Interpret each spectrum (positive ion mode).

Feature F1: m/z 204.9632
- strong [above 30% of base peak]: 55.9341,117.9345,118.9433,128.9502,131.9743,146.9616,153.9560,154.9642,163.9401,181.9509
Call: Reads as inorganic or metal-containing ion. Observed at 0.6 min.

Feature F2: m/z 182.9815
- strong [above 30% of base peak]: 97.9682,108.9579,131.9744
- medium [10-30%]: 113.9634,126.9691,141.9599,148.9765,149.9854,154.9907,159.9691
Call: Reads as inorganic or metal-containing ion. Observed at 0.7 min.

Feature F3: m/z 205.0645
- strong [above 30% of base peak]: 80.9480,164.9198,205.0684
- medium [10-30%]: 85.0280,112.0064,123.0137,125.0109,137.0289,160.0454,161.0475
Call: Losses from the precursor: CH3NO to 160.0454. Low-mass fragments fit 85.0280 C4H5O2+. Observed at 1.0 min.

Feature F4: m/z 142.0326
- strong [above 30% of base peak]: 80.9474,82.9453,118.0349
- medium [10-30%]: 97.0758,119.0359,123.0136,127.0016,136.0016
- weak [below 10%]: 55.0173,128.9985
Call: Low-mass fragments fit 55.0173 C3H3O+. Observed at 1.1 min.

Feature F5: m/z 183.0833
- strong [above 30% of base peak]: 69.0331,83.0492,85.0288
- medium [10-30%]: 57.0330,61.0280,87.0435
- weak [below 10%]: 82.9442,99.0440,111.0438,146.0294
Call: Low-mass fragments fit 57.0330 C3H5O+. Observed at 1.2 min.

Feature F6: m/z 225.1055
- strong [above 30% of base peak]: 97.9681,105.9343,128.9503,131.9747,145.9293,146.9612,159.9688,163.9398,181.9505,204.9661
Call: Unknown. Observed at 4.8 min.

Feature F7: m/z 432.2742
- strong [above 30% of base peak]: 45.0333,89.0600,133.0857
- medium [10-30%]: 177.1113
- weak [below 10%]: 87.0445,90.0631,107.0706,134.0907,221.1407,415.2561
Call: [M+NH4]+ of C18H38O10, probably Nonaethylene glycol, OCCOCCOCCOCCOCCOCCOCCOCCOCCO. Likely class: Organooxygen compounds. Observed at 5.5 min.
Peak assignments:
- 45.0333 C2H5O+
- 87.0445 C4H7O2+
- 89.0600 C4H9O2+
- 107.0706 C4H11O3+
- 133.0857 C6H13O3+
- 177.1113 C8H17O4+
Ranked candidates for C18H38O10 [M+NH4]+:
- 80% Nonaethylene glycol, OCCOCCOCCOCCOCCOCCOCCOCCOCCO
- 20% none of these

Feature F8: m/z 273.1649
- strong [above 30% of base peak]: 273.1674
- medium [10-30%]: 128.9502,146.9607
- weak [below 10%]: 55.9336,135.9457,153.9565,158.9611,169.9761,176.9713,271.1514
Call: Tentative composition C12H26NaO5+. Another ion of the same compound would help confirm this. Observed at 5.9 min.

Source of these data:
Species: Taonia atomaria
MS platform: LCMS q-Tof
Preparation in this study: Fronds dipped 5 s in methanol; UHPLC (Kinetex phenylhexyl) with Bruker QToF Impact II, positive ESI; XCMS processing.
Material: algal surface extract
Extract: methanol, 5 s dip
Title: Taonia atomaria surface metabolome 2017 monitoring
